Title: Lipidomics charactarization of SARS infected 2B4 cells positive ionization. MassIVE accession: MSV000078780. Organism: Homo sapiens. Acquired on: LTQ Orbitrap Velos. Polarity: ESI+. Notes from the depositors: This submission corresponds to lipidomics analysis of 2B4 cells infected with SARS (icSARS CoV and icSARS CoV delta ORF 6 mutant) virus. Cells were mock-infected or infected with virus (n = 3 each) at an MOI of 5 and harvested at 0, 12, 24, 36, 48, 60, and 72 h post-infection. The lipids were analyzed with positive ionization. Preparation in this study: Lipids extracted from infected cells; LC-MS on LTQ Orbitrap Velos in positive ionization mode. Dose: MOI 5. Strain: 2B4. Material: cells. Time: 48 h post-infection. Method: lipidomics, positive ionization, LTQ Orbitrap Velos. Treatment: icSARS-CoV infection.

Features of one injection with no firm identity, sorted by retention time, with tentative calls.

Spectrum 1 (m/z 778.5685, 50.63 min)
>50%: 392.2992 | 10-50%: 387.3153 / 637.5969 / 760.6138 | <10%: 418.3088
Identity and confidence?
Ion formula probably C45H81NO7P+. This scan alone may not settle the call.

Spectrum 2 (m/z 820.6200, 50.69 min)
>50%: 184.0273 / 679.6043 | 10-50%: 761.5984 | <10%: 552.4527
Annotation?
Ion formula probably C48H87NO7P+.

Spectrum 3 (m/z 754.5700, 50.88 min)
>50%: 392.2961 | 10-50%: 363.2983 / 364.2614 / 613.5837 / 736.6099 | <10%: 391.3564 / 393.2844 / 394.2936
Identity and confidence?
Ion formula probably C43H81NO7P+.

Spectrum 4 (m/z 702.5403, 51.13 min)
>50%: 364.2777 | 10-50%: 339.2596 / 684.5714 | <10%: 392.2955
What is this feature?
Ion formula probably C39H77NO7P+. This scan alone may not settle the call.

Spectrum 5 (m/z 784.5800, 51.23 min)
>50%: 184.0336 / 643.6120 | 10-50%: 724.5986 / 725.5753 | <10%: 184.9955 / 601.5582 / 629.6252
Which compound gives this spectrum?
Ion formula probably C44H83NO8P+. This scan alone may not settle the call.

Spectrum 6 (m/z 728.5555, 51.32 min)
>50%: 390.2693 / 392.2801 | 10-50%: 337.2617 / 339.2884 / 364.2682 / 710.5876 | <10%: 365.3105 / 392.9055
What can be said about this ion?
Ion formula probably C41H79NO7P+. This scan alone may not settle the call.

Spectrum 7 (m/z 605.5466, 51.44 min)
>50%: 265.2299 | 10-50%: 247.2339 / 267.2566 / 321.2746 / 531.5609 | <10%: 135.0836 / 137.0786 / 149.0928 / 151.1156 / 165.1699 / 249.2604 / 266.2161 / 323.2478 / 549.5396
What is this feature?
The ion is C39H73O4+. This scan alone may not settle the call.

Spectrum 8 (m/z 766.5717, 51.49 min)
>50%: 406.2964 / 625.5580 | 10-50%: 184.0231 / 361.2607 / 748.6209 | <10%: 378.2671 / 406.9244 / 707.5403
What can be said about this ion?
Ion formula probably C44H81NO7P+. This scan alone may not settle the call.

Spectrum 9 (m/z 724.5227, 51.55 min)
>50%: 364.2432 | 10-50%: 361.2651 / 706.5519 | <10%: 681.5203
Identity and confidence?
Ion formula probably C41H75NO7P+. This scan alone may not settle the call.

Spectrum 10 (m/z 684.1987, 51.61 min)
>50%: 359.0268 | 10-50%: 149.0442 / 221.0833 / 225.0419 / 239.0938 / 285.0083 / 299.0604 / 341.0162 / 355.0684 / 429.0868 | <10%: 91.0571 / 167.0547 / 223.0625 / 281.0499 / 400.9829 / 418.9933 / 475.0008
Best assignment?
Likely siloxane background ion. (p = 0.95)

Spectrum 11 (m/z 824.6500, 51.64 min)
>50%: 184.0158 [C7H7NO3P+] | 10-50%: 185.0051 / 683.6442 [C43H88O3P+ (loss of C5H3NO4)] | <10%: 682.6321 / 765.5757 [C45H82O7P+ (loss of C3H9N)]
What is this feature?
Ion formula probably C48H91NO7P+. This scan alone may not settle the call. (p = 0.68)

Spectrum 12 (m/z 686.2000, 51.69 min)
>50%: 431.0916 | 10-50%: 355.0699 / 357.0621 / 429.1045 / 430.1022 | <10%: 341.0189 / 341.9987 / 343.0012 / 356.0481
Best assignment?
Likely siloxane background ion. This scan alone may not settle the call. (p = 0.93)

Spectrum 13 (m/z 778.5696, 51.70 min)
>50%: 392.2894 [C20H43NO4P+] | 10-50%: 387.3139 / 420.3255 [C29H42NO+] / 637.5995 / 760.5938 | <10%: 390.3097 [C21H45NO3P+] / 393.3129 [C28H41O+] / 418.3328
Identity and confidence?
Ion formula probably C45H81NO7P+. (p = 0.59)

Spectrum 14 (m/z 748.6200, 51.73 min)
>50%: 184.0482 / 607.5965 | 10-50%: 185.0255 / 364.2824 [C22H38NO3+] / 385.2902 | <10%: 186.0290 / 605.6035 / 606.6122 / 730.5480
What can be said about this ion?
A weak lead: PE O-37:0, C42H86NO7P, [M+H]+. This scan alone may not settle the call. (p = 0.65)

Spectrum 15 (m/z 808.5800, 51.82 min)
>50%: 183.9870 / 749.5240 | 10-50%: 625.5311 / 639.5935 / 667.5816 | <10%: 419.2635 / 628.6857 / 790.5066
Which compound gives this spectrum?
Ion formula probably C46H83NO8P+.

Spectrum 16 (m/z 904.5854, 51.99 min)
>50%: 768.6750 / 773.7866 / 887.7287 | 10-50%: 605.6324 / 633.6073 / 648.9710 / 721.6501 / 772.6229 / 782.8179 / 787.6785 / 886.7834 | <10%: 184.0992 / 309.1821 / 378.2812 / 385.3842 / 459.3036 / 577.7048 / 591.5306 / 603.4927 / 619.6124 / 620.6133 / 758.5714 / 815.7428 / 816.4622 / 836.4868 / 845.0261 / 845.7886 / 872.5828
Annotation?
Ion formula probably C47H87NO13P+. Some main peaks are unassigned, so the spectrum may be mixed.

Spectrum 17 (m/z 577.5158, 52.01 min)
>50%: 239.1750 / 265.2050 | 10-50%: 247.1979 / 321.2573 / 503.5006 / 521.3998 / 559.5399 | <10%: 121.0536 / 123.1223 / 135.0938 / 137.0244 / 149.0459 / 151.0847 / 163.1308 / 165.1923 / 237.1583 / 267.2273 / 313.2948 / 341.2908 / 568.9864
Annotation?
The ion is C37H69O4+. This scan alone may not settle the call.

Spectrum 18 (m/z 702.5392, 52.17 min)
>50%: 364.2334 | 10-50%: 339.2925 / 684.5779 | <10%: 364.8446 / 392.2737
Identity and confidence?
The ion is C39H77NO7P+. This scan alone may not settle the call.

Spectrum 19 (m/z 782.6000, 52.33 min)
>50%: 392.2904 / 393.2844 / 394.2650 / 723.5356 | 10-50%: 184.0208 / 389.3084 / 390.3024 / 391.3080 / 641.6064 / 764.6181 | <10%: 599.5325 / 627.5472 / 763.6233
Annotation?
Ion formula probably C45H85NO7P+.
